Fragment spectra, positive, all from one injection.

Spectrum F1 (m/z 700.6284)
• 683.5956	100% C42H83O4S+ (NH3 lost)
• 700.6261	53% C42H86NO4S+ (precursor)
• 413.3053	23%
• 143.0163	13% C6H7O2S+
• 197.0793	3%
• 431.3051	2%
ID: [M+NH4]+ of C42H82O4S; a weak lead is octadecyl 3-(3-octadecoxy-3-oxopropyl)sulfanylpropanoate, CCCCCCCCCCCCCCCCCCOC(=O)CCSCCC(=O)OCCCCCCCCCCCCCCCCCC or something close to it. Observed at 10.0 min.
Structure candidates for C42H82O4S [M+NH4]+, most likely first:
- octadecyl 3-(3-octadecoxy-3-oxopropyl)sulfanylpropanoate, CCCCCCCCCCCCCCCCCCOC(=O)CCSCCC(=O)OCCCCCCCCCCCCCCCCCC, p=52%
- CC(C)CCCCCCCCCCCCCCCOC(=O)CCSCCC(=O)OCCCCCCCCCCCCCCCC(C)C, p=11%
- not listed, p=37%

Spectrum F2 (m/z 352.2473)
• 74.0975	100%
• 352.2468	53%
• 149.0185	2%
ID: Best ion formula, uncertain: C20H34NO4+. This scan alone may not settle the call. Observed at 11.7 min.

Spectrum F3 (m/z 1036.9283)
• 1036.9269	100% C67H122NO6+ (precursor)
• 713.6433	15% C47H85O4+
• 1019.9034	10% C67H119O6+ (NH3 lost)
• 737.6444	7% C49H85O4+
• 659.5970	4% C43H79O4+
• 627.5338	3% C41H71O4+
• 715.6541	3%
• 687.6296	3% C45H83O4+
• 653.5480	2% C43H73O4+
• 681.5792	2% C45H77O4+
• 685.6159	1% C45H81O4+
• 661.6121	1% C43H81O4+
• 1001.8878	1% C67H117O5+ (H2O + NH3 lost)
• 625.5160	1% C41H69O4+
• 339.2874	1% C21H39O3+
• 655.5671	1% C43H75O4+
• 709.6145	1% C47H81O4+
• 711.6284	1% C47H83O4+
ID: Best ion formula, uncertain: C67H122NO6+. Observed at 11.2 min.

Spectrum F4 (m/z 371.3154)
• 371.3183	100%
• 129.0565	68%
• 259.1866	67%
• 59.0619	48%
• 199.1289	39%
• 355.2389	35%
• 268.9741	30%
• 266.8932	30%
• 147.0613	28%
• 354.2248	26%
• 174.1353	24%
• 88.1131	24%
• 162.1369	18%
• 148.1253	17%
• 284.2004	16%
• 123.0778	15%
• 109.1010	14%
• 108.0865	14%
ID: Composition C22H43O4+; not identified further. This scan alone may not settle the call. Observed at 11.8 min.

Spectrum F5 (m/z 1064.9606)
• 1064.9601	100% C69H126NO6+ (precursor)
• 1047.9336	12% C69H123O6+ (NH3 lost)
• 687.6268	10% C45H83O4+
• 765.6757	8% C51H89O4+
• 681.5789	5% C45H77O4+
• 713.6388	3%
• 715.6577	3% C47H87O4+
• 653.5471	2% C43H73O4+
• 655.5655	2% C43H75O4+
• 1029.9283	1%
• 741.6793	1% C49H89O4+
• 343.2987	1% C24H39O+
• 659.5986	1% C43H79O4+
• 709.6108	1% C47H81O4+
• 1043.9062	1%
• 739.6484	1%
• 423.3787	1%
• 767.6860	1% C51H91O4+
ID: C69H126NO6+; most likely C69H122O6 as [M+NH4]+. No structure assigned. Likely class: Glycerolipids. Observed at 11.4 min.

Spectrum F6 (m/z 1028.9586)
• 1028.9606	100% C66H126NO6+ (precursor)
• 729.6765	33% C48H89O4+
• 603.5352	14% C39H71O4+
• 617.5485	5% C40H73O4+
• 715.6547	5% C47H87O4+
• 701.6444	5% C46H85O4+
• 1011.9339	4% C66H123O6+ (NH3 lost)
• 631.5657	3% C41H75O4+
• 703.6573	2% C46H87O4+
• 629.5473	2% C41H73O4+
• 743.6852	2%
• 589.5203	1%
ID: C66H126NO6+; most likely C66H122O6 as [M+NH4]+. No structure assigned. Observed at 11.7 min.

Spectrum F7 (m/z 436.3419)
• 436.3418	100% C26H46NO4+ (precursor)
• 391.2831	60% C24H39O4+ (C2H7N lost)
• 149.0226	43% C8H5O3+
• 377.1268	28%
• 261.0470	11%
• 217.0570	9%
• 279.1610	8%
• 167.0356	7%
• 419.3020	4%
• 401.2893	4%
• 88.1118	3%
• 261.1476	3%
• 309.2263	3%
• 395.1089	3%
• 160.9862	3%
• 395.0922	3%
• 89.1184	2%
• 419.3794	2%
ID: C26H46NO4+; most likely C26H42O4 as [M+NH4]+. No structure assigned. Likely class: Benzene and substituted derivatives. This scan alone may not settle the call. Observed at 11.8 min.

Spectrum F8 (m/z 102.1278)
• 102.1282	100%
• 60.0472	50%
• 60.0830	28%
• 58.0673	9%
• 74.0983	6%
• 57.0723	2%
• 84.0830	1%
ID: Best ion formula, uncertain: C6H16N+. May be an in-source fragment. Observed at 11.4 min.

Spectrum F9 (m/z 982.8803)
• 982.8737	100% C63H116NO6+ (precursor)
• 102.1278	18%
• 575.5084	4%
• 591.5431	3%
• 881.7244	3%
• 88.1124	3%
• 576.4995	2% C36H66NO4+
• 848.7538	2%
• 549.4973	2%
• 848.7788	1%
• 577.5019	1%
• 429.0924	1%
• 343.0223	1%
• 549.4746	1%
• 922.6982	1%
• 683.5542	1%
• 505.1190	1%
• 603.5423	1%
ID: Best ion formula, uncertain: C63H116NO6+. Observed at 10.3 min.

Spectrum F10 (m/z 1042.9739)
• 1042.9755	100% C67H128NO6+ (precursor)
• 743.6909	29% C49H91O4+
• 603.5322	10% C39H71O4+
• 717.6755	8% C47H89O4+
• 631.5635	7% C41H75O4+
• 715.6603	7% C47H87O4+
• 629.5466	6% C41H73O4+
• 1025.9525	4% C67H125O6+ (NH3 lost)
• 689.6418	3% C45H85O4+
• 657.5776	2% C43H77O4+
• 659.5974	2% C43H79O4+
• 687.6265	1% C45H83O4+
• 741.6776	1%
• 771.7161	1%
• 745.7051	1%
• 1039.6416	1%
• 769.7057	1%
ID: Best ion formula, uncertain: C67H128NO6+. Observed at 11.9 min.

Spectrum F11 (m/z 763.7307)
• 763.7339	100% C53H95O2+ (precursor)
• 369.3518	27% C27H45+
• 395.3885	4% C26H51O2+
• 475.4527	2% C32H59O2+
• 287.2723	2% C21H35+
• 377.3748	1%
• 578.5176	1%
• 623.5767	1%
• 301.2916	1%
• 637.5976	1%
• 555.5222	1%
• 184.0723	1%
• 243.2116	1%
• 609.5606	1%
• 597.5471	1%
• 761.3004	1%
• 189.1622	1%
• 149.1323	1%
ID: Likely the lipid CE 26:1 (C53H94O2, [M+H]+). Observed at 12.4 min.

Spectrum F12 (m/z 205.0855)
• 149.0222	100% C8H5O3+ (C4H8 lost)
• 163.9671	25%
• 122.9401	8%
• 169.9680	7%
• 128.9573	6%
• 205.0874	6% C12H13O3+ (precursor)
• 121.0279	6% C7H5O2+ (C5H8O lost)
• 93.0319	5%
• 187.9940	5%
• 170.9665	5%
• 119.9795	3%
• 63.9292	2%
• 78.9514	2%
• 146.9062	2%
ID: [M+H-H2O]+ of C12H14O4; probably Monobutyl phthalate, CCCCOC(=O)c1ccccc1C(=O)O or a near isomer. Likely class: Benzene and substituted derivatives. Observed at 11.1 min.
Structure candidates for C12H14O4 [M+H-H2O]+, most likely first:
- Monobutyl phthalate, CCCCOC(=O)c1ccccc1C(=O)O, p=40%
- not listed, p=60%

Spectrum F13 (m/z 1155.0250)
• 1155.0303	100% C73H136NO8+ (precursor)
• 855.7424	39% C55H99O6+
• 603.5334	23%
• 573.4852	18%
• 601.5170	6%
• 881.7558	5% C57H101O6+
• 575.5070	5%
• 883.7720	4% C57H103O6+
• 837.7341	4% C55H97O5+
• 339.2900	3% C21H39O3+
• 872.7661	2% C55H102NO6+
• 599.5025	2%
• 577.5208	2%
• 629.5483	1%
• 1119.8729	1%
ID: [M+NH4]+ of C73H132O8; a weak lead is CCCCCC=CCC=CCCCCCCCC(=O)OCC(COC(=O)CCCCCCCC=CCC=CCCCCC)OC(=O)CCCC(CCCCCCCCCCCCC)OC(=O)CCCCCCCCCCCCCCC or something close to it. Likely class: Glycerolipids. Observed at 11.2 min.
Structure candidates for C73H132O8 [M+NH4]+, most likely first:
- CCCCCC=CCC=CCCCCCCCC(=O)OC(COC(=O)CCCCCCCC=CCCCCCCCC)COC(=O)CCCCCC(CCCCCCCCC)OC(=O)CCCCCCCC=CCCCCCCCC (in silico), p=7%
- CCCCCC=CCC=CCCCCCCCC(=O)OC(COC(=O)CCCCCCCC=CCCCCCC)COC(=O)CCCCCC(CCCCCCCCCCC)OC(=O)CCCCCCCC=CCCCCCCCC (in silico), p=4%
- CCCCCC=CCC=CCCCCCCCC(=O)OCC(COC(=O)CCCCCCCC=CCC=CCCCCC)OC(=O)CCCC(CCCCCCCCCCCCC)OC(=O)CCCCCCCCCCCCCCC, p=4%
- not listed, p=85%

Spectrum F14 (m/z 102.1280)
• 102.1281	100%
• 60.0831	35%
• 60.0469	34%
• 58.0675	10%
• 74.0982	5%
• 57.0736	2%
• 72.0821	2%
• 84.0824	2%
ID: Best ion formula, uncertain: C6H16N+. Observed at 11.8 min.

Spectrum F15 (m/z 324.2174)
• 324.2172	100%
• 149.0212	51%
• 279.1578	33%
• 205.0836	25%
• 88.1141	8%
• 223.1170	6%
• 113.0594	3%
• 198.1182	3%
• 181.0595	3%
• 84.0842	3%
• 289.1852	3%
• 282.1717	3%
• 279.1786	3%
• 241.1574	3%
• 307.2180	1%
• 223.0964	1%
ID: Best ion formula, uncertain: C18H30NO4+. The call may need more than this one scan. Observed at 11.5 min.

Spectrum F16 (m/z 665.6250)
• 665.6237	100% C46H81O2+ (precursor)
• 301.2899	15% C22H37+
• 383.3693	13% C28H47+
• 630.5463	4%
• 313.2787	3%
• 363.3330	3%
• 369.3504	3% C27H45+
• 189.1587	1%
• 257.2255	1% C19H29+
• 377.3265	1%
• 457.3828	1%
• 205.1874	1%
• 233.2348	1%
• 259.2388	1%
• 121.1028	1%
• 177.1640	1% C13H21+
• 163.1523	1%
• 552.3547	1%
ID: Best ion formula, uncertain: C46H81O2+. Likely class: Steroids and steroid derivatives. Observed at 11.1 min.
Structure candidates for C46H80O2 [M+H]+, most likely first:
- SE 28:1/18:1, CCCCCCCCC=CCCCCCCCC(=O)OC1CCC2(C)C(=CCC3C2CCC2(C)C(C(C)CCC(C)C(C)C)CCC32)C1, p=20%
- CCCCCCCCC=CCCCCCCCC(=O)OC1CCC2(C)C(=CCC3C2CCC2(C)C(C(C)CCCC(C)CC)CCC32)C1, p=4%
- CCCCCCCCC=CCCCCCCCC(=O)OC1=CCC2(C)C(CCC3C2CCC2(C)C(C(C)CCC(C)C(C)C)CCC32)C1, p=4%
- not listed, p=72%

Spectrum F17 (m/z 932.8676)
• 932.8609	100% C59H114NO6+ (precursor)
• 102.1280	21%
• 88.1125	7%
• 197.0797	1% C10H13O4+
• 74.0975	1%
• 603.5280	1%
ID: Best ion formula, uncertain: C59H114NO6+. Observed at 10.4 min.

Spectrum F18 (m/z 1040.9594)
• 1040.9596	100% C67H126NO6+ (precursor)
• 715.6607	21% C47H87O4+
• 629.5506	19% C41H73O4+
• 741.6762	15% C49H89O4+
• 1023.9322	8% C67H123O6+ (NH3 lost)
• 689.6430	5% C45H85O4+
• 767.6921	2% C51H91O4+
• 743.6892	2% C49H91O4+
• 657.5825	2% C43H77O4+
• 1005.9225	2% C67H121O5+ (H2O + NH3 lost)
• 713.6458	1% C47H85O4+
• 601.5178	1% C39H69O4+
• 655.5656	1% C43H75O4+
• 687.6260	1% C45H83O4+
• 631.5659	1%
• 1037.6246	1%
• 451.4142	1%
• 661.6124	1%
ID: C67H126NO6+; most likely C67H122O6 as [M+NH4]+. No structure assigned. Observed at 11.6 min.

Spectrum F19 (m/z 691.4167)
• 413.2663	100%
• 301.1400	26% C16H22NaO4+
• 691.4070	17%
ID: Best ion formula, uncertain: C40H60NaO8+. This scan alone may not settle the call. Observed at 11.4 min.

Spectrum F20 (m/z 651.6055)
• 651.6051	100% C45H79O2+ (precursor)
• 369.3530	22% C27H45+
• 363.3248	12% C24H43O2+
• 283.2594	2%
• 229.1912	2%
• 233.2281	2%
• 375.3332	2%
• 539.4770	1%
• 223.1636	1%
• 259.2309	1%
• 443.3906	1% C30H51O2+
• 257.2240	1%
• 203.1810	1%
• 201.1641	1% C15H21+
• 147.1165	1% C11H15+
• 243.2110	1% C18H27+
• 497.4351	1% C34H57O2+
• 287.2695	1%
ID: Likely the lipid CE 18:1 (C45H78O2, [M+H]+). This scan alone may not settle the call. Observed at 11.0 min.

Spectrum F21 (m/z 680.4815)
• 663.4535	100% C42H64O4P+ (NH3 lost)
• 680.4841	37% C42H67NO4P+ (precursor)
• 607.3907	24% C38H56O4P+ (C4H11N lost)
• 551.3299	18% C34H48O4P+
• 495.2646	14% C30H40O4P+
• 439.2028	3%
ID: [M+NH4]+ of C42H63O4P; probably Tris(2,4-di-tert-butylphenyl)phosphate, CC(C)(C)c1ccc(OP(=O)(Oc2ccc(C(C)(C)C)cc2C(C)(C)C)Oc2ccc(C(C)(C)C)cc2C(C)(C)C)c(C(C)(C)C)c1 or a near isomer. Likely class: Organic phosphoric acids and derivatives. Observed at 12.1 min.
Structure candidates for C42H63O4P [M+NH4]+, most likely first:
- Tris(2,4-di-tert-butylphenyl)phosphate, CC(C)(C)c1ccc(OP(=O)(Oc2ccc(C(C)(C)C)cc2C(C)(C)C)Oc2ccc(C(C)(C)C)cc2C(C)(C)C)c(C(C)(C)C)c1, p=36%
- tris(3,5-ditert-butylphenyl) phosphate, CC(C)(C)c1cc(OP(=O)(Oc2cc(C(C)(C)C)cc(C(C)(C)C)c2)Oc2cc(C(C)(C)C)cc(C(C)(C)C)c2)cc(C(C)(C)C)c1, p=4%
- not listed, p=60%

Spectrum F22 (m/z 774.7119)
• 369.3519	100% C27H45+
• 774.7141	53% C53H92NO2+ (precursor)
• 757.6844	12% C53H89O2+ (NH3 lost)
• 389.3417	3%
ID: Tentatively the lipid CE 26:4 (C53H88O2, [M+NH4]+). Observed at 11.4 min.

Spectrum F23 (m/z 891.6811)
• 88.1132	100%
• 578.5237	68%
• 577.5201	34% C37H69O4+
• 891.6699	25%
• 604.5359	19% C41H73K+•
• 874.7650	14%
• 89.1159	12%
• 606.5541	11%
• 603.5376	10% C39H71O4+
• 605.5483	4% C39H73O4+
• 888.9819	3%
• 592.5153	2%
• 592.5594	2%
• 89.0708	2%
ID: Best ion formula, uncertain: C55H96KO6+. Another ion of the same compound would help confirm this. Observed at 10.1 min.

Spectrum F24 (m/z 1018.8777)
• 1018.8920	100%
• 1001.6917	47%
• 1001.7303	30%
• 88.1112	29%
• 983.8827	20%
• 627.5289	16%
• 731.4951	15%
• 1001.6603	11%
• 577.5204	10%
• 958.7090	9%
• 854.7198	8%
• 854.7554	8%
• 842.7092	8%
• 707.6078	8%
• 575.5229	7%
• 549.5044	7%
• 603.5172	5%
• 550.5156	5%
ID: Best ion formula, uncertain: C66H116NO6+. This scan alone may not settle the call. Observed at 10.4 min.

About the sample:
Organism: Homo sapiens
Study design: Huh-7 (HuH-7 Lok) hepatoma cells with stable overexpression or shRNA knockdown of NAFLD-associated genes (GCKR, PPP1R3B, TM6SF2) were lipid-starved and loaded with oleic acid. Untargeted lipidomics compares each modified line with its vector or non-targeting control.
Time: 24 h
Treatment: oleic acid 200 uM
Medium: delipidated serum DMEM
Method: positive mode QTOF lipidomics
Genotype: non-targeting shRNA control
Material: cultured hepatoma cells
Strain: HuH-7 Lok
Title: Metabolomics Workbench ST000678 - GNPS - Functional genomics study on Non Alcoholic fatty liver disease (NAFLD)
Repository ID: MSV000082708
